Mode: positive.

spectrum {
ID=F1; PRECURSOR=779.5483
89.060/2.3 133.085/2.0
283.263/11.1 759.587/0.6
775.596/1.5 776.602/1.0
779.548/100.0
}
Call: Tentatively CCCCCCCCCCCCCOCCCCOCCOCCOCCOCCOCCOCCOCCOCCOCCOCCOCCO or a related isomer (C39H80O13, [M+Na]+). Class: Organooxygen compounds. This ion alone may not settle the call. (p = 0.52). Eluted at 5.5 min.
Peaks:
m/z 779.548 C39H80NaO13+ precursor
m/z 283.263 C18H35O2+
m/z 89.060 C4H9O2+

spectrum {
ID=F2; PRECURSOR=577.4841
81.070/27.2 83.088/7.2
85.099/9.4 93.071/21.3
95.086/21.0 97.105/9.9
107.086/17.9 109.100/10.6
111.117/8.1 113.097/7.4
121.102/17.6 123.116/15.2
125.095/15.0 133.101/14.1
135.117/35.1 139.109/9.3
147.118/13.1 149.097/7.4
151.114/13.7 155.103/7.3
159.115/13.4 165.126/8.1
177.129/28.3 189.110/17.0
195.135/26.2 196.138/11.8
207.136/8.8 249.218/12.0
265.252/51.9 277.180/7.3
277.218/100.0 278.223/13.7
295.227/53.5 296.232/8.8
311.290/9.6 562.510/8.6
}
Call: Ion formula probably C36H65O5+. This spectrum alone may not be enough to confirm it. Eluted at 7.1 min.

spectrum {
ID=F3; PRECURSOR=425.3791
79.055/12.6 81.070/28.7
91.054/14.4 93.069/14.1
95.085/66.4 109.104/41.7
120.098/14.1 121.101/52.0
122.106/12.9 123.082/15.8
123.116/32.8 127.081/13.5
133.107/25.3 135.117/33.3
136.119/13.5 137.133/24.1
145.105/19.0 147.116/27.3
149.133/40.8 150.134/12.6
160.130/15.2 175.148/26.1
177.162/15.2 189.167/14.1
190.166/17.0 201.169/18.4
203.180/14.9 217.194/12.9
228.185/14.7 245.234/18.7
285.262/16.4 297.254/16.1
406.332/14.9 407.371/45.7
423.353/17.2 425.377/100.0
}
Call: Ion formula probably C30H49O+. Eluted at 6.8 min.

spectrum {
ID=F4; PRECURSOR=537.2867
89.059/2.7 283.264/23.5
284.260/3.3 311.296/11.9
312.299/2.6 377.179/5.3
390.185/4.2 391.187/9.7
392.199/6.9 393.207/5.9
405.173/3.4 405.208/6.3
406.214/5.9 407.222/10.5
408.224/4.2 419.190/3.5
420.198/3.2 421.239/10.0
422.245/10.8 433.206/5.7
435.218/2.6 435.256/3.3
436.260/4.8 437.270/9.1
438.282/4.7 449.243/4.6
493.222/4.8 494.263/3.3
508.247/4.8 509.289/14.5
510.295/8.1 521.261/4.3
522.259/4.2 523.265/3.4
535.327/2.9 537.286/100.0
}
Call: Ion formula probably C33H37N4O3+. A better scan would help confirm this. Eluted at 5.9 min.

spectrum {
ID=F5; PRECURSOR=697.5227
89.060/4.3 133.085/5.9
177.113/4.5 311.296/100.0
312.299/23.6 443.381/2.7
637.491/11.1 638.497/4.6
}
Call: No confident formula. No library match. Eluted at 6.4 min.

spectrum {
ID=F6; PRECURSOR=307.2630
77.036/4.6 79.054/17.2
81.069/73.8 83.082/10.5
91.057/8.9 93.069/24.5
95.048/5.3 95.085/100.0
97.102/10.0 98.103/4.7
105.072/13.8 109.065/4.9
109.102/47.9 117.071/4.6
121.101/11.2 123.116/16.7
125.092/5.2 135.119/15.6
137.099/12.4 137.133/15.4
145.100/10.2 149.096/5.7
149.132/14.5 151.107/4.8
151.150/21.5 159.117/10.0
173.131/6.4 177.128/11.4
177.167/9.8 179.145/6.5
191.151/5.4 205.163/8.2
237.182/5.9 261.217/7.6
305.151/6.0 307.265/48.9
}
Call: Ion formula probably C20H35O2+. This ion alone may not settle the call. (p = 0.68). Eluted at 5.6 min.
Peaks:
m/z 307.265 C20H35O2+ precursor
m/z 177.128 C12H17O+
m/z 159.117 C12H15+
m/z 149.132 C11H17+
m/z 149.096 C10H13O+
m/z 137.133 C10H17+
m/z 121.101 C9H13+
m/z 117.071 C9H9+
m/z 109.102 C8H13+
m/z 109.065 C7H9O+
m/z 97.102 C7H13+
m/z 95.085 C7H11+
m/z 81.069 C6H9+
m/z 79.054 C6H7+

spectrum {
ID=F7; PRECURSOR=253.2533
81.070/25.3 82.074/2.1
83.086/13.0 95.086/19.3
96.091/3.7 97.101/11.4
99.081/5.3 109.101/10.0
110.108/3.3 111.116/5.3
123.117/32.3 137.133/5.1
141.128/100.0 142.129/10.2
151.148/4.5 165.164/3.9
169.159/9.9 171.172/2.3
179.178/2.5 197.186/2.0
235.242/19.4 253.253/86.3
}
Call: Likely formula C17H32O ([M+H]+, ion C17H33O+). (p = 0.90). Eluted at 5.2 min.
Peaks:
m/z 253.253 C17H33O+ precursor
m/z 235.242 C17H31+ (loss of H2O)
m/z 169.159 C11H21O+ (loss of C6H12)
m/z 151.148 C11H19+
m/z 141.128 C9H17O+
m/z 137.133 C10H17+
m/z 123.117 C9H15+
m/z 109.101 C8H13+
m/z 99.081 C6H11O+
m/z 97.101 C7H13+
m/z 95.086 C7H11+
m/z 83.086 C6H11+
m/z 81.070 C6H9+

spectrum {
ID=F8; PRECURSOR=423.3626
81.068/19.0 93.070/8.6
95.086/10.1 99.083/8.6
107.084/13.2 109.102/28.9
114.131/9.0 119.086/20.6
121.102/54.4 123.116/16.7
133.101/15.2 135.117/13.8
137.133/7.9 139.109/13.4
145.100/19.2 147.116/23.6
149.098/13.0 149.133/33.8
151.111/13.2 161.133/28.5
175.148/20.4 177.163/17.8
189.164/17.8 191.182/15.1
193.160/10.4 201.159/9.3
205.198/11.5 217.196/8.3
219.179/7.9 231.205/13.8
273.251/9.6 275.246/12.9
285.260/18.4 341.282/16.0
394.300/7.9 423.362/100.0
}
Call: Ion formula probably C30H47O+. (p = 0.80). Eluted at 6.9 min.
Peaks:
m/z 423.362 C30H47O+ precursor
m/z 193.160 C13H21O+
m/z 189.164 C14H21+
m/z 175.148 C13H19+
m/z 161.133 C12H17+
m/z 151.111 C10H15O+
m/z 149.133 C11H17+
m/z 147.116 C11H15+
m/z 137.133 C10H17+
m/z 135.117 C10H15+
m/z 133.101 C10H13+
m/z 121.102 C9H13+
m/z 119.086 C9H11+
m/z 109.102 C8H13+
m/z 95.086 C7H11+
m/z 93.070 C7H9+

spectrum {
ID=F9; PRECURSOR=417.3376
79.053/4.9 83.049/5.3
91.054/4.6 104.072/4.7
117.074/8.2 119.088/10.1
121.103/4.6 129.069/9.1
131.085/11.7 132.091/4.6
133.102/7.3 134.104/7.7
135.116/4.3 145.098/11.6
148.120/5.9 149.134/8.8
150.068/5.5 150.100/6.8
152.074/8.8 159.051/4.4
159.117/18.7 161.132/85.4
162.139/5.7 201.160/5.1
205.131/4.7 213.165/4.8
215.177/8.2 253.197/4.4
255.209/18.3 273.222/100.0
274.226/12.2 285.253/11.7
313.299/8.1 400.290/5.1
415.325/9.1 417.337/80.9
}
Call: Likely formula C27H44O3 ([M+H]+, ion C27H45O3+). (p = 0.76). Eluted at 6.8 min.
Ranked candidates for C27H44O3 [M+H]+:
26% Tigogenin, CC1CCC2(OC1)OC1CC3C4CCC5CC(O)CCC5(C)C4CCC3(C)C1C2C
14% CC1CCC2(OC1)OC1CC3C4CCC5CCC(O)CC5(C)C4CCC3(C)C1C2C
12% CC1CCC2(OC1)OC1CC3C4CCC5CCCCC5(C)C4CC(O)C3(C)C1C2C
10% CC1=C(CCC(C)CO)OC2CC3C4CCC5CC(O)CCC5(C)C4CCC3(C)C12
5% CC1COC(C2OC3CC4C5CCC6CC(O)CCC6(C)C5CCC4(C)C3C2C)C1
33% none of these
Peaks:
m/z 417.337 C27H45O3+ precursor
m/z 273.222 C19H29O+
m/z 161.132 C12H17+
m/z 159.117 C12H15+
m/z 135.116 C10H15+
m/z 133.102 C10H13+
m/z 131.085 C10H11+
m/z 129.069 C10H9+
m/z 91.054 C7H7+
m/z 83.049 C5H7O+

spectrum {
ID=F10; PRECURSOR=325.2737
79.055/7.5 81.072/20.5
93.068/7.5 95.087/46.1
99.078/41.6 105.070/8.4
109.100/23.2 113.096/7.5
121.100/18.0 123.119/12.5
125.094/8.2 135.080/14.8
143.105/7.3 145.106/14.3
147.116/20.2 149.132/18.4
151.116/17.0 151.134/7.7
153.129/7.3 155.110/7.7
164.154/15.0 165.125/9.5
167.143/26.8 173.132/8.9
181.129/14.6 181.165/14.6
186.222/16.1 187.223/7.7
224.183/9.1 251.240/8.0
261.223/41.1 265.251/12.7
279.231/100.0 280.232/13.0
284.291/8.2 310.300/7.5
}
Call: A weak lead: FA 18:2;O ethyl ester, C20H36O3, [M+H]+. Eluted at 6.3 min.

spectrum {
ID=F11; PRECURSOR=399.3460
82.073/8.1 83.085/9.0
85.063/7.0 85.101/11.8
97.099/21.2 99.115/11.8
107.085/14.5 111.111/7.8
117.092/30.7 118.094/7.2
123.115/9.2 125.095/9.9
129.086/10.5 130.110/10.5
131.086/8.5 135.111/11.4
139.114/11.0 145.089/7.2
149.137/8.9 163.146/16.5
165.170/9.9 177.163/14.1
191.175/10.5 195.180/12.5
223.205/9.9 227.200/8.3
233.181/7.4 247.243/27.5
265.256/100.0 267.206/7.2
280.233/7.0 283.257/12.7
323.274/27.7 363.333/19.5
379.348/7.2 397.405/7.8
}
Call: The ion is C24H47O4+. A better scan would help confirm this. Much of the strong signal is not assigned to this ion. Eluted at 7.2 min.

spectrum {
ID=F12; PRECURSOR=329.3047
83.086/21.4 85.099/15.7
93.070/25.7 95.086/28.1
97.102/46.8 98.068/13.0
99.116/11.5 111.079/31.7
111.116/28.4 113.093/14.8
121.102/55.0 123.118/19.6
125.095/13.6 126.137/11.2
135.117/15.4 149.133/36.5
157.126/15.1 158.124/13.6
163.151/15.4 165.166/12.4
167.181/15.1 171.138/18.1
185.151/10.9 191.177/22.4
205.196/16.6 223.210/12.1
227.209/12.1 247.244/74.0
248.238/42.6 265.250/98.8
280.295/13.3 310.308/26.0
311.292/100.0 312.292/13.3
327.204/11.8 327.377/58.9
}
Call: Likely formula C20H40O3 ([M+H]+, ion C20H41O3+). Eluted at 6.4 min.

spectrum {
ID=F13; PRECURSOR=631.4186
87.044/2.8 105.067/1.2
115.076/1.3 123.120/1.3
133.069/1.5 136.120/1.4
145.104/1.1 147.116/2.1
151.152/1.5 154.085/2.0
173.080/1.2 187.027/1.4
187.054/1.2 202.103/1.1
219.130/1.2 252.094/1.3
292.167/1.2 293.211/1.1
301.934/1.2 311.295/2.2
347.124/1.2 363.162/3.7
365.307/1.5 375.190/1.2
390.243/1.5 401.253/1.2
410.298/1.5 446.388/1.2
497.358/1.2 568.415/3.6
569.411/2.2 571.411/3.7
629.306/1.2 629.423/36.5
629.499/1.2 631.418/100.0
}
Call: Small ions: 147.116 C11H15+, 87.044 C4H7O2+. No confident formula. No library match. Eluted at 6.5 min.

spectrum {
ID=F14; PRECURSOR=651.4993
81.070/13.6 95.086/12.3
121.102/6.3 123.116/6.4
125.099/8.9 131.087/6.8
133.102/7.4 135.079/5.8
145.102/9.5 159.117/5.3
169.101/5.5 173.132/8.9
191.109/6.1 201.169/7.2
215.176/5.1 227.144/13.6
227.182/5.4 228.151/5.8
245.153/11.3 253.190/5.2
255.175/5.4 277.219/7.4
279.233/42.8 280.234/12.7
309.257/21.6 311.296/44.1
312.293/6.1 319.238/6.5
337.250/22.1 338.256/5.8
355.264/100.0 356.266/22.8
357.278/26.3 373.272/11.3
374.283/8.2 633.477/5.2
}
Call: Small ions: 173.132 C13H17+, 169.101 C13H13+, 159.117 C12H15+, 95.086 C7H11+, 81.070 C6H9+. No confident formula. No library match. Eluted at 6.8 min.

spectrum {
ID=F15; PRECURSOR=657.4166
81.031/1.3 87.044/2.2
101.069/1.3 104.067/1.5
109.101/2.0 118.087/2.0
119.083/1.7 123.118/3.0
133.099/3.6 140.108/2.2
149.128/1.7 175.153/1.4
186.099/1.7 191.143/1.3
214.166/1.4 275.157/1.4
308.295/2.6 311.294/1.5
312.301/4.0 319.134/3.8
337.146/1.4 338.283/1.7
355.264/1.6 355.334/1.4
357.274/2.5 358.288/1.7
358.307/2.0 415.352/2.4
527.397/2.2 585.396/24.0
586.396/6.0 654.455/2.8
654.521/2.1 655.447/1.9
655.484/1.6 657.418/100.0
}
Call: Small ions: 109.101 C8H13+, 87.044 C4H7O2+. No confident formula. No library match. Eluted at 6.8 min.

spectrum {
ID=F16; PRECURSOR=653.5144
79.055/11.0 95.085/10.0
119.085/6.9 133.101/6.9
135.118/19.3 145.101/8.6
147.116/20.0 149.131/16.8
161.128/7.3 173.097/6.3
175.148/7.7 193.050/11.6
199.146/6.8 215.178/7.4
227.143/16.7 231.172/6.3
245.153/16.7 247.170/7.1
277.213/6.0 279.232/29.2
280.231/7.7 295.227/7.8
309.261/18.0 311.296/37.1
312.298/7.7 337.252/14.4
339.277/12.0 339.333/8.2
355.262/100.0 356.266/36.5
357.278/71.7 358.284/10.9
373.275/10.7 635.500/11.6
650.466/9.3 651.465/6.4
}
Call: Likely formula C42H68O5 ([M+H]+, ion C42H69O5+). (p = 0.89). Eluted at 7.1 min.
Ranked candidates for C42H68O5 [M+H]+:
16% CCCCCC=CCC=CCC=CCCCCC(=O)OC1CCC2(C)C(CCC3C2CC(O)C2(C)C(C(C)CCC(=O)O)CCC32)C1 (in silico)
84% none of these
Peaks:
m/z 373.275 C24H37O3+
m/z 357.278 C24H37O2+
m/z 355.262 C24H35O2+
m/z 337.252 C24H33O+
m/z 311.296 C20H39O2+
m/z 295.227 C18H31O3+
m/z 279.232 C18H31O2+
m/z 247.170 C16H23O2+
m/z 245.153 C16H21O2+
m/z 227.143 C16H19O+
m/z 193.050 C10H9O4+
m/z 175.148 C13H19+
m/z 173.097 C12H13O+
m/z 145.101 C11H13+
m/z 135.118 C10H15+
m/z 133.101 C10H13+
m/z 119.085 C9H11+
m/z 95.085 C7H11+
m/z 79.055 C6H7+

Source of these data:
Species: Homo sapiens
MS platform: maXis
Preparation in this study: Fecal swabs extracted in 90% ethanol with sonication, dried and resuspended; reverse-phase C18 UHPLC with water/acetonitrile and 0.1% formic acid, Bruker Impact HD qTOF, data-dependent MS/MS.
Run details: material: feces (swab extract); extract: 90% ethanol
Data set: AMG 500 09202016
